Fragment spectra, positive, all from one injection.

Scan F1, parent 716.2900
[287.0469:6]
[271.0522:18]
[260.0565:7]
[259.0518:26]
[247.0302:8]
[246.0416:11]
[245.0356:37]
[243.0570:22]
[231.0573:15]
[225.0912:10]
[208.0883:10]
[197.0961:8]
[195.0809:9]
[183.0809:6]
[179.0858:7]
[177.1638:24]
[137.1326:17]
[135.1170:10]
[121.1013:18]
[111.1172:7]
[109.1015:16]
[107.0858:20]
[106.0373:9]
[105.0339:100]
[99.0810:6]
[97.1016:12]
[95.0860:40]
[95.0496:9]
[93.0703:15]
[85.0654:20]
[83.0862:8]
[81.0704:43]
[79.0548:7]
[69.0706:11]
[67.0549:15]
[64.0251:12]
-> Best ion formula, uncertain: C38H48ClO11+. The selected precursor is its M+1 isotope peak. Confidence 0.72. Eluted at 7.2 min.

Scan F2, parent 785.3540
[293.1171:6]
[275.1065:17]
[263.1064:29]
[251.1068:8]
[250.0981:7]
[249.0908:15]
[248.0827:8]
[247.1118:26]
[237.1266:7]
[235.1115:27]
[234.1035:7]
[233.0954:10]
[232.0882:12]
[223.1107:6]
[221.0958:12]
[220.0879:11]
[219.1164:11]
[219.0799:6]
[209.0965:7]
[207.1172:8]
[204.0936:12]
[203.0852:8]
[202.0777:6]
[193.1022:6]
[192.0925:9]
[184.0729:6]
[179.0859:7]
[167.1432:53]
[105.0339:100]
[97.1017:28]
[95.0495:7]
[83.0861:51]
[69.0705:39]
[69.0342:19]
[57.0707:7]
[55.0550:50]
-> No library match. Formula: undetermined. Low-mass fragments fit 167.1432 C11H19O+, 97.1017 C7H13+, 95.0495 C6H7O+, 83.0861 C6H11+, 69.0705 C5H9+, 69.0342 C4H5O+, 55.0550 C4H7+. Eluted at 7.2 min.

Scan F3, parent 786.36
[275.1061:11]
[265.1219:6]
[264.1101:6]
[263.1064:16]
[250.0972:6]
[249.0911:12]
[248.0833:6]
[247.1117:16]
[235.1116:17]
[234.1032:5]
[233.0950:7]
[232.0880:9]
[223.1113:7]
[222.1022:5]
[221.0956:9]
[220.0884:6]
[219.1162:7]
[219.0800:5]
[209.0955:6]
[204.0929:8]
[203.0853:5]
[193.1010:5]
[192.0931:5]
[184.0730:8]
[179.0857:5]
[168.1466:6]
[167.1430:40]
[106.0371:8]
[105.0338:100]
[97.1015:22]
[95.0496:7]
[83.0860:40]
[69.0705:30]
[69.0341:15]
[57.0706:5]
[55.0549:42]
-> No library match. Formula: undetermined. Low-mass fragments fit 97.1015 C7H13+, 95.0496 C6H7O+, 83.0860 C6H11+, 69.0705 C5H9+, 69.0341 C4H5O+, 57.0706 C4H9+, 55.0549 C4H7+. Eluted at 7.3 min.

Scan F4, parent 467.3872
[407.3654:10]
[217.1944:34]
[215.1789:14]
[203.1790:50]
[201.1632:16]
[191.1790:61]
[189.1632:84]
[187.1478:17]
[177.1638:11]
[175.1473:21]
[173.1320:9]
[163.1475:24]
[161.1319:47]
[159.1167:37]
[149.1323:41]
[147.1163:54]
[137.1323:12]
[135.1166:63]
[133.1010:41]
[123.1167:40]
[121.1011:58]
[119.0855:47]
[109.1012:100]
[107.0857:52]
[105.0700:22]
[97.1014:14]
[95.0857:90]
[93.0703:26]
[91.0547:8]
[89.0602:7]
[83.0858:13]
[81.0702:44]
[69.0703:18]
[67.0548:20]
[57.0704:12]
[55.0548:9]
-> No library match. Formula: undetermined. Low-mass fragments fit 159.1167 C12H15+, 149.1323 C11H17+, 137.1323 C10H17+, 135.1166 C10H15+, 133.1010 C10H13+, 123.1167 C9H15+, 119.0855 C9H11+, 109.1012 C8H13+, 107.0857 C8H11+, 105.0700 C8H9+, 97.1014 C7H13+, 95.0857 C7H11+, 93.0703 C7H9+, 91.0547 C7H7+, 89.0602 C4H9O2+, 83.0858 C6H11+, 81.0702 C6H9+, 69.0703 C5H9+, 67.0548 C5H7+, 57.0704 C4H9+, 55.0548 C4H7+. Eluted at 7.3 min.

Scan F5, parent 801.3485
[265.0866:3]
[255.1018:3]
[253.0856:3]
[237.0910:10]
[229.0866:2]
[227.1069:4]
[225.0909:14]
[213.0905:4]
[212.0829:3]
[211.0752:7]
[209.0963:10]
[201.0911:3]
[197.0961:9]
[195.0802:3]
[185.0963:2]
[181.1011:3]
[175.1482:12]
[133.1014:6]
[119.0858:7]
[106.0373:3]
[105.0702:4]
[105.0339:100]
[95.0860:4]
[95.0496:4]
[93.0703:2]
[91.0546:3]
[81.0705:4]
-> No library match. Formula: undetermined. Low-mass fragments fit 133.1014 C10H13+, 119.0858 C9H11+. Eluted at 7.3 min.

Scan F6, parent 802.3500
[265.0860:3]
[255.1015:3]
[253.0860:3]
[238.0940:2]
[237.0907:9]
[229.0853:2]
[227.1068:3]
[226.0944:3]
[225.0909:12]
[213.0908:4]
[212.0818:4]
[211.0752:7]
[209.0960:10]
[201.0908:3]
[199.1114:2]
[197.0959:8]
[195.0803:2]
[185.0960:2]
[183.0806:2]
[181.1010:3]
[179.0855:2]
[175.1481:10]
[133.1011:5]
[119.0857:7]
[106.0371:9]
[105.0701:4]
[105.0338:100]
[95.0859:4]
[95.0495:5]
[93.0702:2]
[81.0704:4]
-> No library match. Formula: undetermined. Low-mass fragments fit 133.1011 C10H13+, 119.0857 C9H11+. Eluted at 7.3 min.

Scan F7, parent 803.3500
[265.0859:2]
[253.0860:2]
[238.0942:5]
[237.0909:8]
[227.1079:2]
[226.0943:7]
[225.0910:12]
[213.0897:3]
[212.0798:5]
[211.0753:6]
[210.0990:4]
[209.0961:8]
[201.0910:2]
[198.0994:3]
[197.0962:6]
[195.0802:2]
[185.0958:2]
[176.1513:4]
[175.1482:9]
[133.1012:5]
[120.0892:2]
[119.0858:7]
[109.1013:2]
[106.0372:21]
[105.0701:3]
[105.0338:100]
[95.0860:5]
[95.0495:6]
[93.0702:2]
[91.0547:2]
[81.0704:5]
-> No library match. Formula: undetermined. Low-mass fragments fit 119.0858 C9H11+, 95.0495 C6H7O+, 81.0704 C6H9+. Eluted at 7.3 min.

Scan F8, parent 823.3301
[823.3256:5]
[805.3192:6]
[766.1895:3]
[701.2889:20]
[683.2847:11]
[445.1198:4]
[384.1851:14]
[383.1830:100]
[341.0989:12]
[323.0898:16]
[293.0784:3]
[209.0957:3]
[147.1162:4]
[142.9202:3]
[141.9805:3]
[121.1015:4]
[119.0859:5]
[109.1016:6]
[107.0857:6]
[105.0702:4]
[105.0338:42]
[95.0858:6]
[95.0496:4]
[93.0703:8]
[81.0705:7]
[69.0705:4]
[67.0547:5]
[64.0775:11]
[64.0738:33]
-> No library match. Formula: undetermined. Low-mass fragments fit 119.0859 C9H11+, 109.1016 C8H13+, 107.0857 C8H11+, 95.0858 C7H11+, 93.0703 C7H9+, 81.0705 C6H9+, 67.0547 C5H7+. Eluted at 7.3 min.

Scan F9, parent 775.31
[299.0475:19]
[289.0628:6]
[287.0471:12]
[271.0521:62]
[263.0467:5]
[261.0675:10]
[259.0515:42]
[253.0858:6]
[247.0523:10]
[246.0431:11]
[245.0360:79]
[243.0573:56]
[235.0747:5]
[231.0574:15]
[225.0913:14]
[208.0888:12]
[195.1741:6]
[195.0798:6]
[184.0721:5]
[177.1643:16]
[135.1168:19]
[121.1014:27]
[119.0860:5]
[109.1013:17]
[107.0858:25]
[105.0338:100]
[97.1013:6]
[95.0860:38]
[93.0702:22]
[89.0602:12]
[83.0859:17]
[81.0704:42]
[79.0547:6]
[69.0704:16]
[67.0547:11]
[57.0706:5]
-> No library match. Formula: undetermined. Low-mass fragments fit 135.1168 C10H15+, 119.0860 C9H11+, 109.1013 C8H13+, 107.0858 C8H11+, 97.1013 C7H13+, 95.0860 C7H11+, 93.0702 C7H9+, 89.0602 C4H9O2+, 83.0859 C6H11+, 81.0704 C6H9+, 79.0547 C6H7+, 69.0704 C5H9+, 67.0547 C5H7+, 57.0706 C4H9+. Eluted at 7.4 min.

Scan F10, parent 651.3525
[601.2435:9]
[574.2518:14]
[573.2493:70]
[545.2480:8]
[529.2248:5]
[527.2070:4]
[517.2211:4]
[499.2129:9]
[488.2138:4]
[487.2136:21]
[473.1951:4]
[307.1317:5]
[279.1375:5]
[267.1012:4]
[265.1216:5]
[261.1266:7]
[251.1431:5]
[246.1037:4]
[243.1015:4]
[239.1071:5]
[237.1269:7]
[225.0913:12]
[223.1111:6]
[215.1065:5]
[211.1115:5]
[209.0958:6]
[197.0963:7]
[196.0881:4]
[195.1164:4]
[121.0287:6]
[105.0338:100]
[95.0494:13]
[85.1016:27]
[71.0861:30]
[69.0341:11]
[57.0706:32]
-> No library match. Formula: undetermined. Low-mass fragments fit 95.0494 C6H7O+, 85.1016 C6H13+, 71.0861 C5H11+, 69.0341 C4H5O+, 57.0706 C4H9+. Eluted at 7.4 min.

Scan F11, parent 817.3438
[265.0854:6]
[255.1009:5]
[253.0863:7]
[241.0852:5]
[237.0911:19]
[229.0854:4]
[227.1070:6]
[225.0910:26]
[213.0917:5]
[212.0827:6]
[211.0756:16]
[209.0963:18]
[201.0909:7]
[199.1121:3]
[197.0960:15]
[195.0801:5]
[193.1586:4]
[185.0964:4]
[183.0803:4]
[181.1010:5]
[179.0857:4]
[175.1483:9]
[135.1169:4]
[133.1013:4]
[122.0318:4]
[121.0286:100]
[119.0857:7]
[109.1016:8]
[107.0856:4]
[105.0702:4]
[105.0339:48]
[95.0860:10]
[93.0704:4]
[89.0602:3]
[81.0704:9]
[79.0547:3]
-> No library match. Formula: undetermined. Low-mass fragments fit 119.0857 C9H11+, 109.1016 C8H13+, 95.0860 C7H11+, 81.0704 C6H9+. Eluted at 7.4 min.

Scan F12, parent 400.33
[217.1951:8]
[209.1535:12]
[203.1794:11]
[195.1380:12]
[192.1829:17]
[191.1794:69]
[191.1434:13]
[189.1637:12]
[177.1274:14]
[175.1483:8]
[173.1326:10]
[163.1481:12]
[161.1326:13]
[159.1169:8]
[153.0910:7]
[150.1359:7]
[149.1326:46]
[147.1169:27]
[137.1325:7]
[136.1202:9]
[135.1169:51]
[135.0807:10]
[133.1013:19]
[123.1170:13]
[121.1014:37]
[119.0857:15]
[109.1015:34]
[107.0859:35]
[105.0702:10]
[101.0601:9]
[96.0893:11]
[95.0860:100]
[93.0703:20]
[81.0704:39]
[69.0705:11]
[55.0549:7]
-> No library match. Formula: undetermined. Low-mass fragments fit 173.1326 C13H17+, 163.1481 C12H19+, 161.1326 C12H17+, 159.1169 C12H15+, 149.1326 C11H17+, 147.1169 C11H15+, 137.1325 C10H17+, 135.1169 C10H15+, 135.0807 C9H11O+, 133.1013 C10H13+, 123.1170 C9H15+, 119.0857 C9H11+, 109.1015 C8H13+, 107.0859 C8H11+, 105.0702 C8H9+, 101.0601 C5H9O2+, 95.0860 C7H11+, 93.0703 C7H9+, 81.0704 C6H9+, 69.0705 C5H9+, 55.0549 C4H7+. Eluted at 7.4 min.

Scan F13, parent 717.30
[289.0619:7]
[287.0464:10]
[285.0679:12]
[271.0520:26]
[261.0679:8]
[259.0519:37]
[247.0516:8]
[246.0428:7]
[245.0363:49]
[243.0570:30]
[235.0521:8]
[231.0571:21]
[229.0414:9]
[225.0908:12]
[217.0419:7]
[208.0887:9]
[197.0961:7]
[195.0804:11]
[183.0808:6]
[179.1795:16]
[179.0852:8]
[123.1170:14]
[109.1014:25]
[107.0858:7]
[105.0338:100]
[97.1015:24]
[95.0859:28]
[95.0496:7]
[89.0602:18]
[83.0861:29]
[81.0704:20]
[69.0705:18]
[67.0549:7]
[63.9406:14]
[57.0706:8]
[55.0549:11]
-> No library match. Formula: undetermined. Low-mass fragments fit 123.1170 C9H15+, 109.1014 C8H13+, 107.0858 C8H11+, 97.1015 C7H13+, 95.0859 C7H11+, 95.0496 C6H7O+, 89.0602 C4H9O2+, 83.0861 C6H11+, 81.0704 C6H9+, 69.0705 C5H9+, 67.0549 C5H7+, 57.0706 C4H9+, 55.0549 C4H7+. Commonly read as 89.0602 (polyethylene glycol unit), though other structures fit. Eluted at 7.4 min.

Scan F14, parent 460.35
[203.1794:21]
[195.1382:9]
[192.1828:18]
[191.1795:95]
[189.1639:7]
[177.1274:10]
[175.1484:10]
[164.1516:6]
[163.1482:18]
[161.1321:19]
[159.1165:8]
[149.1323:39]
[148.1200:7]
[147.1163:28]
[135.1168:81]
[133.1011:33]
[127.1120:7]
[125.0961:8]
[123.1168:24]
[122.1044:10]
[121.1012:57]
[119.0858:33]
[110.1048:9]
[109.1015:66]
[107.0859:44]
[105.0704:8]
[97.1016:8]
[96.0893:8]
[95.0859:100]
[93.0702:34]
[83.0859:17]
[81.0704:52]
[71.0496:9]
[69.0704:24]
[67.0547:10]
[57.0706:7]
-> The ion is C29H47O4+. Class: Prenol lipids. The selected precursor is its M+1 isotope peak. Confidence 0.98. Eluted at 7.4 min.

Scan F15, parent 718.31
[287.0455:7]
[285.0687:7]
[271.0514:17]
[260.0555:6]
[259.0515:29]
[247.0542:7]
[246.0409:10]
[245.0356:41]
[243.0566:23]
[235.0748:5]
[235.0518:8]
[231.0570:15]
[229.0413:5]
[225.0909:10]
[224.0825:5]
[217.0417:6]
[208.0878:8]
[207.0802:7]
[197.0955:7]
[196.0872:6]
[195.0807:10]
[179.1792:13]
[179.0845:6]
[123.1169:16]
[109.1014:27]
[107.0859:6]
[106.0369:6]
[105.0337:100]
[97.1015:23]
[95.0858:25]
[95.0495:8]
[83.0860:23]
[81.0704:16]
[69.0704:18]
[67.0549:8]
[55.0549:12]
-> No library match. Formula: undetermined. Low-mass fragments fit 123.1169 C9H15+, 109.1014 C8H13+, 107.0859 C8H11+, 97.1015 C7H13+, 95.0858 C7H11+, 95.0495 C6H7O+, 83.0860 C6H11+, 81.0704 C6H9+, 69.0704 C5H9+, 67.0549 C5H7+, 55.0549 C4H7+. Eluted at 7.5 min.

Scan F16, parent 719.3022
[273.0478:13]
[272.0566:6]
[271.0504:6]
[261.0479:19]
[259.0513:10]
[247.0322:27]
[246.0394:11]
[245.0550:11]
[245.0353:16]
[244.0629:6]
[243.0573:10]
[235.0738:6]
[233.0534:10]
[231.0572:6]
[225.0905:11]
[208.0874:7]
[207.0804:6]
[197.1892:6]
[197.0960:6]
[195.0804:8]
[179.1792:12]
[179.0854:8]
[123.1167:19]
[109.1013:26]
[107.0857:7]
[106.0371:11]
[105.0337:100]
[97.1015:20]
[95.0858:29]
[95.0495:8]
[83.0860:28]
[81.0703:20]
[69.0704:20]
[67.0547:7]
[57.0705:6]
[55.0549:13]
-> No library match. Formula: undetermined. Low-mass fragments fit 123.1167 C9H15+, 109.1013 C8H13+, 107.0857 C8H11+, 97.1015 C7H13+, 95.0858 C7H11+, 95.0495 C6H7O+, 83.0860 C6H11+, 81.0703 C6H9+, 69.0704 C5H9+, 67.0547 C5H7+, 57.0705 C4H9+, 55.0549 C4H7+. Eluted at 7.5 min.

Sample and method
Sample origin: Euphorbiaceae
Acquired on: Q-Exactive Plus
Preparation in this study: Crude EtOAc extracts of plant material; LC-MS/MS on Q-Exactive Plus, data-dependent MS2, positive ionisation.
Method: Q-Exactive Plus, ddMS2, positive mode
Setting: New Caledonia
Material: plant crude extract
Extract: ethyl acetate
Data set: New Caledonian Euphorbiaceae part2
